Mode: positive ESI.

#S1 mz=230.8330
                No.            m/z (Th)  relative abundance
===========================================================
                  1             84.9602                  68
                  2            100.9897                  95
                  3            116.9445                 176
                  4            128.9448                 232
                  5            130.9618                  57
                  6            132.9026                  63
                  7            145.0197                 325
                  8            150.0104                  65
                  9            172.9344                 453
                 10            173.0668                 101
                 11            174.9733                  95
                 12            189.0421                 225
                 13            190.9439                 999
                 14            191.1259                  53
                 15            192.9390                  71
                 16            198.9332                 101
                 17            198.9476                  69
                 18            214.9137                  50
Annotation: Likely inorganic or metal-containing ion. (p = 0.65). tR 23 s.

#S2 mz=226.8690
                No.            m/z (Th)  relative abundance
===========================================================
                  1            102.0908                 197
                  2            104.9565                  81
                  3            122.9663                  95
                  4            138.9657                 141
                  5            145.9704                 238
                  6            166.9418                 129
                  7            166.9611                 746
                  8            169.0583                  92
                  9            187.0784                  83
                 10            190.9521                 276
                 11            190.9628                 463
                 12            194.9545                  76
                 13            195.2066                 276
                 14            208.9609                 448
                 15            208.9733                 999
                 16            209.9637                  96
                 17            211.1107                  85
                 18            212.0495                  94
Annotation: Likely inorganic or metal-containing ion. (p = 0.65). tR 30 s.

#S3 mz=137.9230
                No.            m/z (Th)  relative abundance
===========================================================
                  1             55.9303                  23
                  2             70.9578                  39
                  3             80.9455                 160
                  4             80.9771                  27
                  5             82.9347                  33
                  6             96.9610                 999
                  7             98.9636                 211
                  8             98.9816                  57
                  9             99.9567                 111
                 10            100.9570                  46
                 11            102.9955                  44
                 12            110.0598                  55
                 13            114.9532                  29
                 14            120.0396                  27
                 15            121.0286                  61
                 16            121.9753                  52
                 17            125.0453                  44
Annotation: Likely inorganic or metal-containing ion. (p = 0.80). tR 53 s.

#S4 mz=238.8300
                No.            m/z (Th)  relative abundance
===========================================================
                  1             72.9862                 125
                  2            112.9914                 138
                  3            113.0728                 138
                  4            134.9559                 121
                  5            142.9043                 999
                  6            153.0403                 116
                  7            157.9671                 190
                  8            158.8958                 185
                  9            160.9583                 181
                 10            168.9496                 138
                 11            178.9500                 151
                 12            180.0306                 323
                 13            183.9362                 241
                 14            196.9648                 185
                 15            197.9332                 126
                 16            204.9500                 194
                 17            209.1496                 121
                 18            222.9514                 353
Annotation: Likely inorganic or metal-containing ion. (p = 0.65). tR 28 s.

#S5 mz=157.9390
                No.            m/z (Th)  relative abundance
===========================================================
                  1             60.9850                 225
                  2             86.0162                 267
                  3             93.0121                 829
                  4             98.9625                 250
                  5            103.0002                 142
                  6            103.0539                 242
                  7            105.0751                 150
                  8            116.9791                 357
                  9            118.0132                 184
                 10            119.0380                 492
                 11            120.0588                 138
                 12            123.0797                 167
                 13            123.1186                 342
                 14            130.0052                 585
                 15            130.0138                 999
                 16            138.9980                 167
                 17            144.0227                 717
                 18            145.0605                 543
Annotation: Formula: undetermined. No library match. tR 36 s.

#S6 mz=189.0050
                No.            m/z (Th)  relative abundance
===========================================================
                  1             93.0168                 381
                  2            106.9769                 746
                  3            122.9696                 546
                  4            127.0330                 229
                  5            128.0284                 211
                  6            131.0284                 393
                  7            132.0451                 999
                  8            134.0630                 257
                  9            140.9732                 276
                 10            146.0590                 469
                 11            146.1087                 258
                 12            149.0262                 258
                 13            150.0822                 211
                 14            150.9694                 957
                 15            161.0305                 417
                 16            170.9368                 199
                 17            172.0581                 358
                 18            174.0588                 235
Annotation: Formula: undetermined. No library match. tR 48 s.

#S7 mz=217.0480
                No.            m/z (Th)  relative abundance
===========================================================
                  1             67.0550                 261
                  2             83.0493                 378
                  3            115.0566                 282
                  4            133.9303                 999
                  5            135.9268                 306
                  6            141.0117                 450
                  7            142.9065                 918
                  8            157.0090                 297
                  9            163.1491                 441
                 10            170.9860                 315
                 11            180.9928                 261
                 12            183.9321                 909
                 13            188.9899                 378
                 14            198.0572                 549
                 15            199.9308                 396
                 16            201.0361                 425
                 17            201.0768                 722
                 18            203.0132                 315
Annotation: By mass alone: 83.0493 C5H7O+, 67.0550 C5H7+. Formula: undetermined. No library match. tR 6 s.

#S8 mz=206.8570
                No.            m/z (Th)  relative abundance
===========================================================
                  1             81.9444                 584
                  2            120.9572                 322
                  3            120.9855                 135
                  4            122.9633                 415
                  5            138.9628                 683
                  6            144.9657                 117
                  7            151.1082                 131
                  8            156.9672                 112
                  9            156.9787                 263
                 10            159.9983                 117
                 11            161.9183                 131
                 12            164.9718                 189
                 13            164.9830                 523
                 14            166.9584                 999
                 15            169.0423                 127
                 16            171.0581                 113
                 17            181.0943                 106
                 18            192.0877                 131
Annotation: Likely inorganic or metal-containing ion. (p = 0.65). tR 41 s.

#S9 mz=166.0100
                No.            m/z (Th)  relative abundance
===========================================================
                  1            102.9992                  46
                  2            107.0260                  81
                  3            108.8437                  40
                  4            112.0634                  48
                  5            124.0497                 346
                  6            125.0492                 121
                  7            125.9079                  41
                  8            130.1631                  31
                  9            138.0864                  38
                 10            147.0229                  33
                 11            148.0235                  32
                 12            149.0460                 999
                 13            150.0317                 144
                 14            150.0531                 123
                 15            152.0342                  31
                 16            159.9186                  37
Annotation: Likely siloxane background ion. (p = 0.95). tR 46 s.

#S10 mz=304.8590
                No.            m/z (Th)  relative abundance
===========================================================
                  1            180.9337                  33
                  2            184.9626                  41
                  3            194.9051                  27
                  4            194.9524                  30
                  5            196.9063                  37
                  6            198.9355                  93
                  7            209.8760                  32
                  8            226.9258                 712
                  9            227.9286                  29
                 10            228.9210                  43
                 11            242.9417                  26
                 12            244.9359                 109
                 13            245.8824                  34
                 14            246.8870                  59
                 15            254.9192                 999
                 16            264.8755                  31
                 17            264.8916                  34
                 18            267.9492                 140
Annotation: Likely inorganic or metal-containing ion. (p = 0.65). tR 29 s.

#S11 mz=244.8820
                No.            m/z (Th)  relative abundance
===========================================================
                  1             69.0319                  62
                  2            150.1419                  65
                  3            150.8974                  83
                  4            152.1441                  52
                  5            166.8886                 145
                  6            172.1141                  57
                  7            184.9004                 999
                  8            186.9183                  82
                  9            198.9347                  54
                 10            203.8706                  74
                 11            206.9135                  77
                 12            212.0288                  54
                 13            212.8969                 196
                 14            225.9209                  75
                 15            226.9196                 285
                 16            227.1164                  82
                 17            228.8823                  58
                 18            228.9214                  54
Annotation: Likely inorganic or metal-containing ion. (p = 0.65). tR 30 s.

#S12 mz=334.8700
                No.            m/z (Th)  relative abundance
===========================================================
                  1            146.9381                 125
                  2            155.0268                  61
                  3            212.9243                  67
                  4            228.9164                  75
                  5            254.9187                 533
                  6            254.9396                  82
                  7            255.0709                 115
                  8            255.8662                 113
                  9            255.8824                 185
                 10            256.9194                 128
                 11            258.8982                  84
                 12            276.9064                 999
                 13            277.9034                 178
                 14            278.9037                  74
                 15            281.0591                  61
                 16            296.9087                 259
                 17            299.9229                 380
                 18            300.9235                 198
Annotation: Likely inorganic or metal-containing ion. (p = 0.65). tR 28 s.

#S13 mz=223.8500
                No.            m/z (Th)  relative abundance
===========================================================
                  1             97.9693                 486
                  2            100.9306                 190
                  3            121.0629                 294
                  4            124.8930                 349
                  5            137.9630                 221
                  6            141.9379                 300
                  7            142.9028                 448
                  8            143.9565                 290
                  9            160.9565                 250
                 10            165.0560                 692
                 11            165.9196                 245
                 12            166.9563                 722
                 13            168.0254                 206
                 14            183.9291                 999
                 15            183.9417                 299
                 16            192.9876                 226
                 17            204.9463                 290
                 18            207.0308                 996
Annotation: Likely inorganic or metal-containing ion. (p = 0.65). tR 33 s.

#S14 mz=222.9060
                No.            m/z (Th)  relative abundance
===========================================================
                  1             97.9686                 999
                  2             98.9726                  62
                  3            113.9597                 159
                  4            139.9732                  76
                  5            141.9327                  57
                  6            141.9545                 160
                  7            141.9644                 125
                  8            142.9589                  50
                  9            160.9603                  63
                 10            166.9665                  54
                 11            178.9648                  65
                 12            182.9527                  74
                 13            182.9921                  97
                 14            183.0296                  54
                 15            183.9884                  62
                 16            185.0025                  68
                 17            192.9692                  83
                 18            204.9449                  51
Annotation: Likely inorganic or metal-containing ion. (p = 0.65). tR 41 s.

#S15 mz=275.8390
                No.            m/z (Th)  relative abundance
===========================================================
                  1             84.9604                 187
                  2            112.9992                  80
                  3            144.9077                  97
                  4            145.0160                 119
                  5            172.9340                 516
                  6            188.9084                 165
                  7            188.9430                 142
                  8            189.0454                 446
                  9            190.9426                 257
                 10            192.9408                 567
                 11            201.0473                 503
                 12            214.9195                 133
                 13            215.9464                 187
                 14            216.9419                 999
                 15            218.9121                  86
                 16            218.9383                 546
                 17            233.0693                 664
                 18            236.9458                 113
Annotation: Likely inorganic or metal-containing ion. (p = 0.80). tR 24 s.

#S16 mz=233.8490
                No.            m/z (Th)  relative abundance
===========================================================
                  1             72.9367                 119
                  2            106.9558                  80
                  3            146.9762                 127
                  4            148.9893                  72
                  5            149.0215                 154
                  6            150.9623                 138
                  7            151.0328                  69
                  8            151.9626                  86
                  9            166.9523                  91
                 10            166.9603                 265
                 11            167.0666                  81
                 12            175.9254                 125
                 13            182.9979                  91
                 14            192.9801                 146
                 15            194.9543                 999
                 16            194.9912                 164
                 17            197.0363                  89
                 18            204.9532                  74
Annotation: Best ion formula, uncertain: C4BrCl2NNa+. Much of the strong signal is not assigned to this ion. tR 43 s.

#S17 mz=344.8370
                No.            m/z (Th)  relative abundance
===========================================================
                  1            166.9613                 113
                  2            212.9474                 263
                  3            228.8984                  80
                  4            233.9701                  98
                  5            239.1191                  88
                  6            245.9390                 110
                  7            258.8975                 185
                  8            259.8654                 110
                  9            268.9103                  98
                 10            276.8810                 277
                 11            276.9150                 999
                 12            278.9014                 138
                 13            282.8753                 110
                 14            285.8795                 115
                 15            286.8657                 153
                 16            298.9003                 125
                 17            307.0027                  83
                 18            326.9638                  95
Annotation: Likely inorganic or metal-containing ion. (p = 0.65). tR 28 s.

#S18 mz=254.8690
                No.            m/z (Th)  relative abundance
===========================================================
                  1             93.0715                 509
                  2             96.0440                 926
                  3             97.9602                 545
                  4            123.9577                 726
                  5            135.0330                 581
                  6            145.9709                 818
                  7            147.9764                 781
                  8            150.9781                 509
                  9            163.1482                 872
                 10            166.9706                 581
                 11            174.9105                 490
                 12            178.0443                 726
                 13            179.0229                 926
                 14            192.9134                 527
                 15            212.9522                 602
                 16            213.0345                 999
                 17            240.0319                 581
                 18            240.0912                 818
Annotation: Likely inorganic or metal-containing ion. This scan alone may not settle the call. (p = 0.78). tR 32 s.

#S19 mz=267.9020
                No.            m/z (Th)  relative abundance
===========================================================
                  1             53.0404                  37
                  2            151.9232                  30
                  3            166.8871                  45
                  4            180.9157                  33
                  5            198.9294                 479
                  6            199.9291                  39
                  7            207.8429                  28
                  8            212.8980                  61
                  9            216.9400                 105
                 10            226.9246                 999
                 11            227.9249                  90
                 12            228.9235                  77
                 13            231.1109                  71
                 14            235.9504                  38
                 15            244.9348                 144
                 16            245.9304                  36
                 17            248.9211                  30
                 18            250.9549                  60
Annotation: Likely inorganic or metal-containing ion. (p = 0.80). tR 30 s.

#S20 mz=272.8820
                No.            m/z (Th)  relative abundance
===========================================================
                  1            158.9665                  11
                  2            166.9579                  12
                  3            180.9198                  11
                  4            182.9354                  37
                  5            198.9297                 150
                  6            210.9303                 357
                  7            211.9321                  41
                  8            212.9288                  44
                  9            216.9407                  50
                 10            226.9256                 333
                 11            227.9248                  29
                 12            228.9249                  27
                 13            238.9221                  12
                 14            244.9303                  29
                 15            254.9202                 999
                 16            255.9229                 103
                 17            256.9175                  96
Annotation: Likely inorganic or metal-containing ion. (p = 0.80). tR 29 s.

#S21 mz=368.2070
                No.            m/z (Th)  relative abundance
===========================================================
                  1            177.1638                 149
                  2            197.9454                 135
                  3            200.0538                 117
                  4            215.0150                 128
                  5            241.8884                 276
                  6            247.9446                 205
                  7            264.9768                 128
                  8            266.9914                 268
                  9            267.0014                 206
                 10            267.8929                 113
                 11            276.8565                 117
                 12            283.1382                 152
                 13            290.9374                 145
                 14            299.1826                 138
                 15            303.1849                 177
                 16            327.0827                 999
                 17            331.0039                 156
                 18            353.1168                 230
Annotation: Best ion formula, uncertain: C19H30NO6+. Much of the strong signal is not assigned to this ion. tR 39 s.

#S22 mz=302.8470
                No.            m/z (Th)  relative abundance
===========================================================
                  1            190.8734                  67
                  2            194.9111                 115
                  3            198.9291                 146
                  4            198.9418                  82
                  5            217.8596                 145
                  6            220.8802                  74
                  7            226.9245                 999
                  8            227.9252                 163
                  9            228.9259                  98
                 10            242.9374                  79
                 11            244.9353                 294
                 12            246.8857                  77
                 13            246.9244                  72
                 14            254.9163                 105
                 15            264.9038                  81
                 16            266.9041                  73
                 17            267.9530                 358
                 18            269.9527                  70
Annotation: Likely inorganic or metal-containing ion. (p = 0.65). tR 28 s.

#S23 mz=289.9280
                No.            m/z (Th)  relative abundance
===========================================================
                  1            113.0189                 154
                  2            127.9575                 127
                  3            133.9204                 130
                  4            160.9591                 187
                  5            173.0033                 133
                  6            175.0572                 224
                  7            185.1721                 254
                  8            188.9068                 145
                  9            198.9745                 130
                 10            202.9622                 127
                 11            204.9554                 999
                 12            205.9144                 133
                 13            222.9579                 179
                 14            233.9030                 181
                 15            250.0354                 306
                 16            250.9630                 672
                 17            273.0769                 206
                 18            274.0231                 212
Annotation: Likely inorganic or metal-containing ion. (p = 0.65). tR 50 s.

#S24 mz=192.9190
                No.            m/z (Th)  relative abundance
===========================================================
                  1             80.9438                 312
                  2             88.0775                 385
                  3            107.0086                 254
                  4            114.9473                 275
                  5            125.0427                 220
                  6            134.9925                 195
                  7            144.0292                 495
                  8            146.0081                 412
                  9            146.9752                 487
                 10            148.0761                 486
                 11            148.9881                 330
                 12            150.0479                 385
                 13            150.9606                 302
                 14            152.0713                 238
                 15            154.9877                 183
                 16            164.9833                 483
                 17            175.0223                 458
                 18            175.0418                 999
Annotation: Formula: undetermined. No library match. tR 34 s.

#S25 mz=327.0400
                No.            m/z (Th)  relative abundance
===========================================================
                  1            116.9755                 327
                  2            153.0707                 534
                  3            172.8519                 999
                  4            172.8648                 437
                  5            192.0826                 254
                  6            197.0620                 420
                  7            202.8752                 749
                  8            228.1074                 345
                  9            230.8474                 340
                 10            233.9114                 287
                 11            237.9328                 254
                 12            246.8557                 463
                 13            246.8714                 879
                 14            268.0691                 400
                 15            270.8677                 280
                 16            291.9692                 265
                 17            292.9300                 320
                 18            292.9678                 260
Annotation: Likely inorganic or metal-containing ion. (p = 0.65). tR 7 s.

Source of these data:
Sample origin: Lecanicillium psalliotae
Mass spectrometer: Xevo TQ MS
Study design: Pure cultures of the hyperparasitic fungus Lecanicillium psalliotae were grown on different solid substrates (oats, brown rice, white rice, coffee) to compare their metabolite profiles. Runs include blanks and a pooled QC.
Strain: H35
Medium: white rice
Dataset: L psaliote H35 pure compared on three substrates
Tags: Hyperparasite fungi
